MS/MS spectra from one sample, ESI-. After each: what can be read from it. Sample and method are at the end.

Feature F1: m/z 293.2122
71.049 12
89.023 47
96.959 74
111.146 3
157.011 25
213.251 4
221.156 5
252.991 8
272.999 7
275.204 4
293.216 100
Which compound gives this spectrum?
No formula scored well. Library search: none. The spectrum may be mixed. Retention time: 8.5 min. Energy setting: 40.

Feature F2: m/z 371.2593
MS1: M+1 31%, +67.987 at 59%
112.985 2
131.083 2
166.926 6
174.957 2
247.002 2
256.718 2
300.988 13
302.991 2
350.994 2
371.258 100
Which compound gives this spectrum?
Tentative composition C24H35O3-. Retention time: 8.5 min. Energy setting: 40.

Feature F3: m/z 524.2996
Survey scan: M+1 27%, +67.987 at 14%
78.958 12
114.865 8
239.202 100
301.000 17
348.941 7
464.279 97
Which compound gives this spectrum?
The ion is C24H47NO9P-. Retention time: 8.5 min. Energy setting: 40.

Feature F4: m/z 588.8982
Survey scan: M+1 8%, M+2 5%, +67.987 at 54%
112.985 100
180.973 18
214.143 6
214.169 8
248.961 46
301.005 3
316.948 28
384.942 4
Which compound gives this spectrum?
Reads as inorganic or metal-containing ion. Retention time: 8.5 min. Energy setting: 40.

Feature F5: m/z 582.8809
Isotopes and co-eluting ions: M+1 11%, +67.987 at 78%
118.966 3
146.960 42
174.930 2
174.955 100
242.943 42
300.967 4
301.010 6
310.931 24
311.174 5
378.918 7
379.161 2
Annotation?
Reads as inorganic or metal-containing ion. Retention time: 8.5 min. Energy setting: 40.

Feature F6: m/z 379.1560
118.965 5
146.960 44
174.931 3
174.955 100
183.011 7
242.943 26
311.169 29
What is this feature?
Tentative composition C18H28NaO5S-. This ion alone may not settle the call. Some main peaks are unassigned, so the spectrum may be mixed. The spectrum may be mixed. Retention time: 8.5 min. Energy setting: 40.

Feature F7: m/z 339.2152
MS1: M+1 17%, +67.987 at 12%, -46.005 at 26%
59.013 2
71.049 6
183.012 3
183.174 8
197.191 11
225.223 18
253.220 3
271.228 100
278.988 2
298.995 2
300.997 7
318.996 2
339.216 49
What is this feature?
Tentative composition C17H32NaO5-. This ion alone may not settle the call. Retention time: 8.5 min. Energy setting: 40.

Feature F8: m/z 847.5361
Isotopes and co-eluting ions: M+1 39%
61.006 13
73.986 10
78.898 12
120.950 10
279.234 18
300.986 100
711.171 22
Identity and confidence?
Tentative composition C44H80O13P-. This scan alone may not settle the call. Retention time: 8.5 min. Energy setting: 40.

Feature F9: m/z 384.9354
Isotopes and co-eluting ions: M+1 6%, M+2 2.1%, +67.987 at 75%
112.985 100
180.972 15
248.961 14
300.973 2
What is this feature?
Probably not a sample metabolite as such: salt cluster ion, C6O6F9Na2-. Retention time: 8.6 min. Energy setting: 40.

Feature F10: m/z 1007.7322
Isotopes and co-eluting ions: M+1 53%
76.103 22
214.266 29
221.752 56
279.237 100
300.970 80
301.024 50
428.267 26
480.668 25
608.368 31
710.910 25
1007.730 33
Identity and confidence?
Tentative composition C58H104O11P-. This scan alone may not settle the call. Some main peaks are unassigned, so the spectrum may be mixed. Retention time: 8.6 min. Energy setting: 40.

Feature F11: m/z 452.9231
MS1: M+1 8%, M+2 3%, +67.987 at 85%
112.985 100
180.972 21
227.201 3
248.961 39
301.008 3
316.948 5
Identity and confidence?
Reads as inorganic or metal-containing ion. Retention time: 8.6 min. Energy setting: 40.

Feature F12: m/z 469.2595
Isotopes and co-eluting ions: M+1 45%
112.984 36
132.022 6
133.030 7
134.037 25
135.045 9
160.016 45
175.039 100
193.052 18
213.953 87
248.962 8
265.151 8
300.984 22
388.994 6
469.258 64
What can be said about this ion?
Tentative composition C28H37O6-. Retention time: 8.6 min. Energy setting: 40.

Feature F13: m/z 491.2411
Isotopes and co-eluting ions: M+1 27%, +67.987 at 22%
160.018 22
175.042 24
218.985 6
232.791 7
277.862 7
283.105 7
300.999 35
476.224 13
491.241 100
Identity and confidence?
Tentative composition C23H40O9P-. This ion alone may not settle the call. Retention time: 8.6 min. Energy setting: 40.

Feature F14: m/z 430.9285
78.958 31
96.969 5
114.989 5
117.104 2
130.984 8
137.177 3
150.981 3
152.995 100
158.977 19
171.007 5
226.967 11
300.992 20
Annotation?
Reads as inorganic or metal-containing ion. The spectrum may be mixed. Retention time: 8.6 min. Energy setting: 40.

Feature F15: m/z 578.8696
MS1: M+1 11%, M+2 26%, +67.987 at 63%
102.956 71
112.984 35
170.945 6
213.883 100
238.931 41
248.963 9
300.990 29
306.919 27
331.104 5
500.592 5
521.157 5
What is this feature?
Reads as inorganic or metal-containing ion. Retention time: 8.6 min. Energy setting: 40.

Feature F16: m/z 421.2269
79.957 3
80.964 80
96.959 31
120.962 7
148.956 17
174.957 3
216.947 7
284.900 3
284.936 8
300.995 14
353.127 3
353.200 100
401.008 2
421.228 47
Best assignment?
Peaks explained: 96.959 HO4S-, 80.964 HO3S-. Tentative composition C20H37O7S-. The spectrum may be mixed. Retention time: 8.6 min. Energy setting: 40.

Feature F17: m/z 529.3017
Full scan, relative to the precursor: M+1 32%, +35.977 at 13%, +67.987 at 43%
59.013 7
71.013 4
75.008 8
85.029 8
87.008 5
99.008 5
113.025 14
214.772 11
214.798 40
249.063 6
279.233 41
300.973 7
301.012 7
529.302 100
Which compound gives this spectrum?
No formula scored well. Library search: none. Retention time: 8.6 min. Energy setting: 40.

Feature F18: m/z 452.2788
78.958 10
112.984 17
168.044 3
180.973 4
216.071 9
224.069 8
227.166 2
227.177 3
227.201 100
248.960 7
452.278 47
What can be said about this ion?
The ion is C21H43NO7P-. The spectrum may be mixed. Retention time: 8.6 min. Energy setting: 40.

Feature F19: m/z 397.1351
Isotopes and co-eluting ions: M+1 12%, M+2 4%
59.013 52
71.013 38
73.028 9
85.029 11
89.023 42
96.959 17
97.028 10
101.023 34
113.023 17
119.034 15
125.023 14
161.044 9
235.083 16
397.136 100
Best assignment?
Mass differences fit C12H20O10 to 73.028. No formula scored well. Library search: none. Retention time: 8.7 min. Energy setting: 40.

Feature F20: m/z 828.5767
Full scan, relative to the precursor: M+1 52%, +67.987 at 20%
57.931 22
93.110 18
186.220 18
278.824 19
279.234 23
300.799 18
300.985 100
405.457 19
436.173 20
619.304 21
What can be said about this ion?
Tentative composition C45H83NO10P-. Retention time: 8.7 min. Energy setting: 40.

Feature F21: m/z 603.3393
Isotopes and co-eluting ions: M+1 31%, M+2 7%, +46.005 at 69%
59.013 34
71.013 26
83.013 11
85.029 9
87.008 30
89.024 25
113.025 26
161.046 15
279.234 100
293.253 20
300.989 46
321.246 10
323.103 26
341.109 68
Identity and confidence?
No formula scored well. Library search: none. Retention time: 8.7 min. Energy setting: 40.

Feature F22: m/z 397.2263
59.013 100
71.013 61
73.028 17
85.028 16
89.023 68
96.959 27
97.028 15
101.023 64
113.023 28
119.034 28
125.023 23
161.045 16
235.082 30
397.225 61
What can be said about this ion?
Tentative composition C18H37O7S-. This scan alone may not settle the call. The spectrum may be mixed. Retention time: 8.7 min. Energy setting: 40.
Possible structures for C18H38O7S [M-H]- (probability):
0.30 2-[2-(2-dodecoxyethoxy)ethoxy]ethyl hydrogen sulfate, CCCCCCCCCCCCOCCOCCOCCOS(=O)(=O)O
0.70 not listed

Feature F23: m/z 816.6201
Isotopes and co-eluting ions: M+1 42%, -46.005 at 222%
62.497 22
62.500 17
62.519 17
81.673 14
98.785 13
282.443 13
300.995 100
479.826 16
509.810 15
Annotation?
Tentative composition C45H86NO11-. This ion alone may not settle the call. Some main peaks are unassigned, so the spectrum may be mixed. Retention time: 8.7 min. Energy setting: 40.

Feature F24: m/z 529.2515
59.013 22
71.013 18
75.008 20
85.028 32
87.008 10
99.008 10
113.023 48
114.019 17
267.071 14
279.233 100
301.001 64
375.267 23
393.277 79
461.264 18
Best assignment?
No formula scored well. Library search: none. The spectrum may be mixed. Retention time: 8.7 min. Energy setting: 40.

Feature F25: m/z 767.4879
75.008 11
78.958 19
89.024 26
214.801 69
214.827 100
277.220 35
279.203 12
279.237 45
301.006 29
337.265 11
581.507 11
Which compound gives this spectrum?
Tentative composition C42H72O10P-. Some main peaks are unassigned, so the spectrum may be mixed. The spectrum may be mixed. Retention time: 8.7 min. Energy setting: 40.

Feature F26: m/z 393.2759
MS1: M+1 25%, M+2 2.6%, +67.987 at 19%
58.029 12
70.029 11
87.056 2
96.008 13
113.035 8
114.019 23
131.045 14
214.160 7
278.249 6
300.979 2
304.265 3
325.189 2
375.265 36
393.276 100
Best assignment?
No formula scored well. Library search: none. Retention time: 8.7 min. Energy setting: 40.

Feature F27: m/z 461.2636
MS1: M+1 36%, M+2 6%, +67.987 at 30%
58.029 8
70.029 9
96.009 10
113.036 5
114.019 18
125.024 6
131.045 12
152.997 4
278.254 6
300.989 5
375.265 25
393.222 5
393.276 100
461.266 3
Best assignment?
Tentative composition C23H38N2NaO6-. This ion alone may not settle the call. Retention time: 8.7 min. Energy setting: 40.

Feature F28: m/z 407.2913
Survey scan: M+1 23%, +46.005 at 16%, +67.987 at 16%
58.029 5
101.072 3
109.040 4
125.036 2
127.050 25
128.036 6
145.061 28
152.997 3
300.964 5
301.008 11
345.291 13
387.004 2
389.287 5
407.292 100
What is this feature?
No formula scored well. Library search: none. Retention time: 8.7 min. Energy setting: 40.

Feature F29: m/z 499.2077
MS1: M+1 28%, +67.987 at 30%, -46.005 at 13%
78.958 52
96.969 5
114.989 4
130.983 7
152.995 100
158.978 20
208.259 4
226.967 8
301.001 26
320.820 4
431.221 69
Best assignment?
Tentative composition C22H37NaO9P-. This ion alone may not settle the call. Retention time: 8.7 min. Energy setting: 40.

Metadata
Source: Triticum aestivum
MS platform: Thermo Q Exactive HF-X Orbitrap
Preparation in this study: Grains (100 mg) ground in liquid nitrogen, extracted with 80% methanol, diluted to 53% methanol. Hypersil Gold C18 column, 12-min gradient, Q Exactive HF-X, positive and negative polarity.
Run details: material: grain; method: negative polarity, C18; extract: 80% methanol; strain: Zhoumai 22; sample source: wheat grains
Study: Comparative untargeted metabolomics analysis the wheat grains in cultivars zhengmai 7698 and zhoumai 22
